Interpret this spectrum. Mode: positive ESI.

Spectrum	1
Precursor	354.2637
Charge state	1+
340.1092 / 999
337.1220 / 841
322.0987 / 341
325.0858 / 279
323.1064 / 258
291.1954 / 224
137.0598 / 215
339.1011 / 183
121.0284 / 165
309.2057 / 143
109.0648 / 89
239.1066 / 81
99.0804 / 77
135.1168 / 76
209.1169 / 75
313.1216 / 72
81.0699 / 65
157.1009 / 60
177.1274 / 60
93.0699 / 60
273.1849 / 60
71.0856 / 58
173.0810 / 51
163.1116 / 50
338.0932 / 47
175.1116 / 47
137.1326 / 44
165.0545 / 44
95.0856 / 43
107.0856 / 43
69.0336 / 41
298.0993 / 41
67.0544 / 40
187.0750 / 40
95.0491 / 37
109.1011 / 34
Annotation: Ion C20H36NO4+, likely [M+NH4]+ of C20H32O4; structure open. Some main peaks are unassigned, so the spectrum may be mixed. Retention 5.2 min.

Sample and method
Source: Alternaria
Mass spectrometer: Q Exactive
Study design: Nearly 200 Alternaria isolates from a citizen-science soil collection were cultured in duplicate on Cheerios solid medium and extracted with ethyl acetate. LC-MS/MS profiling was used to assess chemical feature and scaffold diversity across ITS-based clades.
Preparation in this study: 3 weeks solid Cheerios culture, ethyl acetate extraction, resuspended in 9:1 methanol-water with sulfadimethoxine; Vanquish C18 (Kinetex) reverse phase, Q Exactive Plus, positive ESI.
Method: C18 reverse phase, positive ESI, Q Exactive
Time: 3 weeks
Extract: ethyl acetate
Material: fungal culture extract
Dataset: Chemical and Genetic Fungal Diversity
MassIVE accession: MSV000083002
